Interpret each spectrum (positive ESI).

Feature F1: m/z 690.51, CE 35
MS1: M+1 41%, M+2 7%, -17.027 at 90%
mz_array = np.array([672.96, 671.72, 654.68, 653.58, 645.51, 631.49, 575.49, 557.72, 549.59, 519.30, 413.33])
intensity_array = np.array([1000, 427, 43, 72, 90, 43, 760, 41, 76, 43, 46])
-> Ion formula probably C37H73NO8P+. This spectrum alone may not be enough to confirm it. Eluted at 3063 s.

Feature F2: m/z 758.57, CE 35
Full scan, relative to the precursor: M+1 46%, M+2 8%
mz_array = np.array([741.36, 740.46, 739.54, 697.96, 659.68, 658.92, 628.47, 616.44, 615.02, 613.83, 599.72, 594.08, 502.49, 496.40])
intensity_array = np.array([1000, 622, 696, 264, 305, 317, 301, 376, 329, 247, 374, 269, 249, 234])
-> Ion formula probably C42H81NO8P+. This spectrum alone may not be enough to confirm it. Eluted at 3035 s.

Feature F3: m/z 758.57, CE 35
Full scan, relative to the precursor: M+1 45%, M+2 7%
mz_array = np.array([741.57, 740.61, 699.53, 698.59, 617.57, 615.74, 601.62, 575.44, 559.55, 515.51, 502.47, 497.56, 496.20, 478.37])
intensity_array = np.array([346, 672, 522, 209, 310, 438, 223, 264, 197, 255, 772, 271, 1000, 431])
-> Ion formula probably C42H81NO8P+. This spectrum alone may not be enough to confirm it. Eluted at 3038 s.

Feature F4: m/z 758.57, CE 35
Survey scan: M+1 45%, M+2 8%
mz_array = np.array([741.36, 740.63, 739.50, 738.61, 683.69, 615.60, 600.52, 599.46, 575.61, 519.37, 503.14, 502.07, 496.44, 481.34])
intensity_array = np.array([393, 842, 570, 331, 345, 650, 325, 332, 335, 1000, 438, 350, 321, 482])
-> Ion formula probably C42H81NO8P+. This spectrum alone may not be enough to confirm it. Eluted at 3049 s.

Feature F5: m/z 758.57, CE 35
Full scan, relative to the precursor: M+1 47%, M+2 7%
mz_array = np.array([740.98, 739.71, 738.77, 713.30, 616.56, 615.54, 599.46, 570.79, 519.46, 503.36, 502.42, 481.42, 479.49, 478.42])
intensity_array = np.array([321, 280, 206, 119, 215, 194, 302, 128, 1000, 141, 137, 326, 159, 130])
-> Ion formula probably C42H81NO8P+. This spectrum alone may not be enough to confirm it. Eluted at 3055 s.

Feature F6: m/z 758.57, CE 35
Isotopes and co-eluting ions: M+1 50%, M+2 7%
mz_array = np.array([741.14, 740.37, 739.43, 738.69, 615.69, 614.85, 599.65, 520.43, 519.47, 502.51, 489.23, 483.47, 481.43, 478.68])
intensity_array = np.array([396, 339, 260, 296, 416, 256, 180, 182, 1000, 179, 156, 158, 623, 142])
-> Ion formula probably C42H81NO8P+. This spectrum alone may not be enough to confirm it. Eluted at 3058 s.

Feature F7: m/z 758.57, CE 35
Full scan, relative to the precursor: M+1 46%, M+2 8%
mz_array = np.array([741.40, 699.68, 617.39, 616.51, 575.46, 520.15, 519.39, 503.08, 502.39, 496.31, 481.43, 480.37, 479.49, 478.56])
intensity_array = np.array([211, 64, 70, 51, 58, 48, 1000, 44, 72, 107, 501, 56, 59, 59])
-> Ion formula probably C42H81NO8P+. This spectrum alone may not be enough to confirm it. Eluted at 3054 s.

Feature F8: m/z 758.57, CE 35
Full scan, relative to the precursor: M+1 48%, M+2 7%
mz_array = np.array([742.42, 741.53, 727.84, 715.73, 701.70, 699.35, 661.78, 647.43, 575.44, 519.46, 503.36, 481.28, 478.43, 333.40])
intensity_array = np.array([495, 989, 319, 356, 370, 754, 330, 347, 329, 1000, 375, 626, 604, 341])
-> Ion formula probably C42H81NO8P+. This spectrum alone may not be enough to confirm it. Eluted at 3046 s.

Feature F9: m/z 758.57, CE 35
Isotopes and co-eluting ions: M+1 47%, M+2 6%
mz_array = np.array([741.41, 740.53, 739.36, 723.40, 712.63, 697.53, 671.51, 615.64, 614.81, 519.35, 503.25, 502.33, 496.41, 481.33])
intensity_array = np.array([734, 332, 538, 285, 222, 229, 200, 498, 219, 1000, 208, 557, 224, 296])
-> Ion formula probably C42H81NO8P+. This spectrum alone may not be enough to confirm it. Eluted at 3051 s.

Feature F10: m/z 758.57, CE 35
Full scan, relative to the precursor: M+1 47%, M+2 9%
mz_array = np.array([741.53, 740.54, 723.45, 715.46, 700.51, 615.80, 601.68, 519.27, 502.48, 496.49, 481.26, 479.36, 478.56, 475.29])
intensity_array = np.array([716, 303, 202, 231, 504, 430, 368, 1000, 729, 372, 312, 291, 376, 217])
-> Ion formula probably C42H81NO8P+. This spectrum alone may not be enough to confirm it. Eluted at 3047 s.

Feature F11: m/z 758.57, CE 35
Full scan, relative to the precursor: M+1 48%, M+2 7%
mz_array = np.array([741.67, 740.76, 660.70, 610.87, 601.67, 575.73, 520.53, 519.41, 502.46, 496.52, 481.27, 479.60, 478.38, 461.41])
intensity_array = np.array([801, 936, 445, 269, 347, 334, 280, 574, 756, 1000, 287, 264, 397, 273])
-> Ion formula probably C42H81NO8P+. This spectrum alone may not be enough to confirm it. Eluted at 3045 s.

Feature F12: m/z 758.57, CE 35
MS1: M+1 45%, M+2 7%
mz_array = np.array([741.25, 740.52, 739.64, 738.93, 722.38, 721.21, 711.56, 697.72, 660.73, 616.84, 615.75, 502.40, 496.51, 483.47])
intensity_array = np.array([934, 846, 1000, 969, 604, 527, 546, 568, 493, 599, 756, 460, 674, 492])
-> Ion formula probably C42H81NO8P+. This spectrum alone may not be enough to confirm it. Eluted at 3038 s.

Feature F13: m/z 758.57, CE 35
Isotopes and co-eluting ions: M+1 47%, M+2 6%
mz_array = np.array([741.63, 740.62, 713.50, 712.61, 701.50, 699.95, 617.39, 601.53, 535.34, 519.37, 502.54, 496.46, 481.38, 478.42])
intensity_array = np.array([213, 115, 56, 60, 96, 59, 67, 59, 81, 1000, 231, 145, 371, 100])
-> Ion formula probably C42H81NO8P+. This spectrum alone may not be enough to confirm it. Eluted at 3052 s.

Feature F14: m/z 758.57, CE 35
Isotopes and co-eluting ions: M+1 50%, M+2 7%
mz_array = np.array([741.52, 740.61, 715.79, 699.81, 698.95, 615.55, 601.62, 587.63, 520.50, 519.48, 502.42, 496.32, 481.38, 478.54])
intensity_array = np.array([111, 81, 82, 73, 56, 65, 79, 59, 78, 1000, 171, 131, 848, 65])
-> Ion formula probably C42H81NO8P+. This spectrum alone may not be enough to confirm it. Eluted at 3058 s.

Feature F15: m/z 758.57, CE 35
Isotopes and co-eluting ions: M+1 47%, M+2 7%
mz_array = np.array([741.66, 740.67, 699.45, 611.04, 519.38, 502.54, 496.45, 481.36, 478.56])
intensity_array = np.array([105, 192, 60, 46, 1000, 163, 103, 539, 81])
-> Ion formula probably C42H81NO8P+. This spectrum alone may not be enough to confirm it. Eluted at 3056 s.

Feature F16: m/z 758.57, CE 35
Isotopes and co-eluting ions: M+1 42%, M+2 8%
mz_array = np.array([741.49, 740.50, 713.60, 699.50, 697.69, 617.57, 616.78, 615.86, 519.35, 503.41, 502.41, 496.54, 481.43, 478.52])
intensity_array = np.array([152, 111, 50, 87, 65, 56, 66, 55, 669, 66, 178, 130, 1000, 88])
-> Ion formula probably C42H81NO8P+. This spectrum alone may not be enough to confirm it. Eluted at 3060 s.

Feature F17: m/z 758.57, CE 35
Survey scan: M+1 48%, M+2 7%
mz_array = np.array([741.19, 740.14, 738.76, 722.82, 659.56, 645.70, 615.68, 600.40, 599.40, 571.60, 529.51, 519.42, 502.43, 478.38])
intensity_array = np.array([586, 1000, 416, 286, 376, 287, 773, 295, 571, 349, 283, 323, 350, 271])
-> Ion formula probably C42H81NO8P+. This spectrum alone may not be enough to confirm it. Eluted at 3045 s.

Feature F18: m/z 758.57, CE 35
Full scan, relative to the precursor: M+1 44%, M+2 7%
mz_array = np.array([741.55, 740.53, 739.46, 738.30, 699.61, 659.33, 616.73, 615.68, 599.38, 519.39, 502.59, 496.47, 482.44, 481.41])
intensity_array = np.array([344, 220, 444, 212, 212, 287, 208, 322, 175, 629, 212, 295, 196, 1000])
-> Ion formula probably C42H81NO8P+. This spectrum alone may not be enough to confirm it. Eluted at 3062 s.

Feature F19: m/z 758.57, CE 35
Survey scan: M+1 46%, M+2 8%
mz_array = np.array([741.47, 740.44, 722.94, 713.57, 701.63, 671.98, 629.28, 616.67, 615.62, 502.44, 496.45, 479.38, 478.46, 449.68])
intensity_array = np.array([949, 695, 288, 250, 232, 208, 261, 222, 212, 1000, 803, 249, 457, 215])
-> Ion formula probably C42H81NO8P+. This spectrum alone may not be enough to confirm it. Eluted at 3036 s.

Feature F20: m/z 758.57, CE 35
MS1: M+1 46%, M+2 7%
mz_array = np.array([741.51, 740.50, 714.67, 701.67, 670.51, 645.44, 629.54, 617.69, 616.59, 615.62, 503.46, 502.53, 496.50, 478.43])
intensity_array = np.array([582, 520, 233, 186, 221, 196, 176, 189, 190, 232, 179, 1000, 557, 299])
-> Ion formula probably C42H81NO8P+. This spectrum alone may not be enough to confirm it. Eluted at 3031 s.

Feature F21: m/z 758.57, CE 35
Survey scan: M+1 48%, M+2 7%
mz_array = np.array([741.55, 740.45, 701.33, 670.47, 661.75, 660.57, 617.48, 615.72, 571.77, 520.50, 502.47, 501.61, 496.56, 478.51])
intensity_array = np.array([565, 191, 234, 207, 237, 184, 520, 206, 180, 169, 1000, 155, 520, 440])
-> Ion formula probably C42H81NO8P+. This spectrum alone may not be enough to confirm it. Eluted at 3040 s.

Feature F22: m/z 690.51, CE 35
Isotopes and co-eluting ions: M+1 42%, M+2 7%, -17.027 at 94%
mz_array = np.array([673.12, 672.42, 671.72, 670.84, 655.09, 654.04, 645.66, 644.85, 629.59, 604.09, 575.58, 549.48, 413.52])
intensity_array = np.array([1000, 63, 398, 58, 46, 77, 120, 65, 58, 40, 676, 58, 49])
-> Ion formula probably C37H73NO8P+. This spectrum alone may not be enough to confirm it. Eluted at 3057 s.

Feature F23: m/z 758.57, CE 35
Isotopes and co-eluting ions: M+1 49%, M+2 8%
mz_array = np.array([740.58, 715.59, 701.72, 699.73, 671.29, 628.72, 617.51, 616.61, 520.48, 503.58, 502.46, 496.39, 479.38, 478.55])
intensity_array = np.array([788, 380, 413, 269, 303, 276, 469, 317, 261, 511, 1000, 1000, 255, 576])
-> Ion formula probably C42H81NO8P+. This spectrum alone may not be enough to confirm it. Eluted at 3034 s.

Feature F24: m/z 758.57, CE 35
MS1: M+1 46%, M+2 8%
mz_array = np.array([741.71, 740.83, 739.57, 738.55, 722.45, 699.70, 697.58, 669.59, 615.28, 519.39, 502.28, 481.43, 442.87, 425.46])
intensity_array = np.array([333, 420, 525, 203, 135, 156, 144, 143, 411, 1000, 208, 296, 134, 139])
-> Ion formula probably C42H81NO8P+. This spectrum alone may not be enough to confirm it. Eluted at 3053 s.

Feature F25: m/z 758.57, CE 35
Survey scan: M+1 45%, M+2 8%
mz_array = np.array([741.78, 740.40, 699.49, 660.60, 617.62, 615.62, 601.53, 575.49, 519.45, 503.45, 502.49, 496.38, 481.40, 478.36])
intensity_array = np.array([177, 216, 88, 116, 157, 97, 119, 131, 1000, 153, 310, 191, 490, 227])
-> Ion formula probably C42H81NO8P+. This spectrum alone may not be enough to confirm it. Eluted at 3050 s.

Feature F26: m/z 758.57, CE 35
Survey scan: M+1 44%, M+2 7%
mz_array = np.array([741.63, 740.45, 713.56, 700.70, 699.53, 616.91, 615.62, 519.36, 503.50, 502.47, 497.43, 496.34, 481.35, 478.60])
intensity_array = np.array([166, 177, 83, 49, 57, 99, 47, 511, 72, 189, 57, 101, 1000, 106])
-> Ion formula probably C42H81NO8P+. This spectrum alone may not be enough to confirm it. Eluted at 3063 s.

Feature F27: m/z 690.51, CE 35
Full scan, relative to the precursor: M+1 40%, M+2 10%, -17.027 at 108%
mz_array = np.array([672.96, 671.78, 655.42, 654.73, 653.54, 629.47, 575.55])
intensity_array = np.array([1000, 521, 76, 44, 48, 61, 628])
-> Ion formula probably C37H73NO8P+. This spectrum alone may not be enough to confirm it. Eluted at 3041 s.

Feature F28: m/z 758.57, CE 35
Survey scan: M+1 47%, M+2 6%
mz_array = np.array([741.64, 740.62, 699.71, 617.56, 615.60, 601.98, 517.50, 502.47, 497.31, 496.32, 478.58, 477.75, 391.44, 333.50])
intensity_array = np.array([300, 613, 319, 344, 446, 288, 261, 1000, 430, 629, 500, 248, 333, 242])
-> Ion formula probably C42H81NO8P+. This spectrum alone may not be enough to confirm it. Eluted at 3043 s.

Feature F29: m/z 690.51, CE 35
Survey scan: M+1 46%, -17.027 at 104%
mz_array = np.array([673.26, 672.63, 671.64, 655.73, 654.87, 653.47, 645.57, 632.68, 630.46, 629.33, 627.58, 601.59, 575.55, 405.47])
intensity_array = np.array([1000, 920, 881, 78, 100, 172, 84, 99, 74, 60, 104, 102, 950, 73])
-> Ion formula probably C37H73NO8P+. This spectrum alone may not be enough to confirm it. Eluted at 3048 s.

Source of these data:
Listed for the study as a whole: Medicago truncatula, blank sample
Instrument: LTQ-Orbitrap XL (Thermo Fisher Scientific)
Sample: treatment: 34S-labeled; tissue: shoot; organism: Medicago truncatula; cultivar: Jemalong A17
Study: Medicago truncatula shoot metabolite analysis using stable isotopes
